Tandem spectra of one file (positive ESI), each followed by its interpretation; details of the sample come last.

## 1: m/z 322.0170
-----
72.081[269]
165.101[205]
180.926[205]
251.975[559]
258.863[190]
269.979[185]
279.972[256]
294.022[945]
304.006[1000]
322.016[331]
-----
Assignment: Losses from the precursor: H2O to 304.006, CO to 294.022. Fragments with one fitting formula: 72.081 C4H10N+. RT = 232 s CE 32.

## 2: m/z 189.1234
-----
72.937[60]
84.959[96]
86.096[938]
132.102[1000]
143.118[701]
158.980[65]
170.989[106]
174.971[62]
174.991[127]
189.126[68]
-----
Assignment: Ion C8H17N2O3+, likely [M+H]+ of C8H16N2O3; structure open. The call may need more than this one scan. RT = 227 s CE 32.
Chance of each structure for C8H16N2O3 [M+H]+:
Gly-Leu, CC(C)CC(NC(=O)CN)C(=O)O, p=26%
none of these, p=74%
Peak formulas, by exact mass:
143.118 C7H15N2O+
132.102 C6H14NO2+
86.096 C5H12N+

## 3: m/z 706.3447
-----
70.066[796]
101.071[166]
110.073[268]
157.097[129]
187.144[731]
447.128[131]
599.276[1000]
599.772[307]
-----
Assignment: Fragments with one fitting formula: 157.097 C7H13N2O2+, 101.071 C4H9N2O+, 70.066 C4H8N+. Possible markers: 70.066 (proline immonium). RT = 232 s CE 32.

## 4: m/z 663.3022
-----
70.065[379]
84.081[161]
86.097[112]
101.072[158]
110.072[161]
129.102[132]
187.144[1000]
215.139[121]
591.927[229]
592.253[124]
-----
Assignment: Fragments with one fitting formula: 129.102 C6H13N2O+, 110.072 C5H8N3+, 86.097 C5H12N+, 84.081 C5H10N+, 70.065 C4H8N+. Possible markers: 110.072 (histidine immonium), 84.081 (lysine or pipecolate immonium), 70.065 (proline immonium). RT = 226 s CE 32.

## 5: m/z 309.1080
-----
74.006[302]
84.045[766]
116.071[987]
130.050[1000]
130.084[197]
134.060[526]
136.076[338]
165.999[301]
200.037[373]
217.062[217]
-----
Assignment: Ion formula probably C14H17N2O6+. The spectrum may be mixed. RT = 228 s CE 32.
Peak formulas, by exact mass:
136.076 C8H10NO+
134.060 C8H8NO+
130.050 C5H8NO3+
116.071 C5H10NO2+
84.045 C4H6NO+

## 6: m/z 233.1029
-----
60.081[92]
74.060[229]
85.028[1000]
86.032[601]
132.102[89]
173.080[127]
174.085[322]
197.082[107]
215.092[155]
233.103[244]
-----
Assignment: Fragments with one fitting formula: 85.028 C4H5O2+, 74.060 C3H8NO+, 60.081 C3H10N+. Possible markers: 85.028 (the acylcarnitine marker). The spectrum may be mixed. RT = 231 s CE 32.

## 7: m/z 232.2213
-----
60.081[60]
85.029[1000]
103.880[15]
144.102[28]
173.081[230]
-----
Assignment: Unassigned. The spectrum may be mixed. RT = 228 s CE 32.

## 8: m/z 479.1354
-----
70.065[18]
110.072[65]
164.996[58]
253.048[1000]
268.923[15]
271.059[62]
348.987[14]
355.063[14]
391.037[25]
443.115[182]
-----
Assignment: Losses from the precursor: 2 H2O to 443.115. Fragments with one fitting formula: 110.072 C5H8N3+. RT = 230 s CE 32.

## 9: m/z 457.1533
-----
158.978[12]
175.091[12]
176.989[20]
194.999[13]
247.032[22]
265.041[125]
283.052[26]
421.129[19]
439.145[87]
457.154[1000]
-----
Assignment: No annotation. RT = 230 s CE 32.

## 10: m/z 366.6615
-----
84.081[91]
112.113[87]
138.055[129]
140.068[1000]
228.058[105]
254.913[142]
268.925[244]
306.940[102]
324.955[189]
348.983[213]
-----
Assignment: Fragments with one fitting formula: 138.055 C7H8NO2+, 84.081 C5H10N+. RT = 228 s CE 32.

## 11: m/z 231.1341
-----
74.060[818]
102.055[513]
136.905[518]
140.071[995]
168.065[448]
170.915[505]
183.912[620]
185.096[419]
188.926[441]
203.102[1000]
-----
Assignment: Ion formula probably C10H19N2O4+. The spectrum may be mixed. RT = 235 s CE 32.
Peak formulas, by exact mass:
203.102 C8H15N2O4+
168.065 C8H10NO3+
140.071 C7H10NO2+
102.055 C4H8NO2+
74.060 C3H8NO+

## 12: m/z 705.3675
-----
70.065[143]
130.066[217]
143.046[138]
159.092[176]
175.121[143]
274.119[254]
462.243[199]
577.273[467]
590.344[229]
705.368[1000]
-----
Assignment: Fragments with one fitting formula: 159.092 C10H11N2+, 143.046 C5H7N2O3+, 70.065 C4H8N+. Possible markers: 159.092 (tryptophan immonium), 70.065 (proline immonium). RT = 227 s CE 32.

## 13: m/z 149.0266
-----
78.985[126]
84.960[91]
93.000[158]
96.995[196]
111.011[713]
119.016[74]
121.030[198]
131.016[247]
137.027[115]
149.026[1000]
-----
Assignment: Ion formula probably C5H9O3S+. The spectrum may be mixed. RT = 228 s CE 32.
Peak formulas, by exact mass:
149.026 C5H9O3S+ precursor
131.016 C5H7O2S+
119.016 C4H7O2S+
111.011 C2H7O3S+
96.995 CH5O3S+
93.000 C2H5O2S+
78.985 CH3O2S+

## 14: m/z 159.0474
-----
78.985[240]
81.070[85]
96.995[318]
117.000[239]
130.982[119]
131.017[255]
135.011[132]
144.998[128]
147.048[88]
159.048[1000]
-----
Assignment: Losses from the precursor: C2H4 to 131.017, C3H6 to 117.000. Fragments with one fitting formula: 81.070 C6H9+. RT = 228 s CE 32.

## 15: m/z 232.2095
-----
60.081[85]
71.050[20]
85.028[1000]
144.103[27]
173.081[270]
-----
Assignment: Fragments with one fitting formula: 60.081 C3H10N+. RT = 228 s CE 32.

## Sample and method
Sample origin: Homo sapiens
MS platform: Thermo Q Exactive HF-X Orbitrap
Study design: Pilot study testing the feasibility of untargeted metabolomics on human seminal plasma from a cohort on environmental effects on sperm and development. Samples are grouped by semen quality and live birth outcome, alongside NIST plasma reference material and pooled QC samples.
Clinical group: low semen quality
Birth outcome: Not-live birth
Material: seminal plasma
This injection: seminal quality: LSQ; chromatography: Reversed phase; Acquity UPLC HSS T3 C18 (100 x 2.1mm, 1.8um)
Project: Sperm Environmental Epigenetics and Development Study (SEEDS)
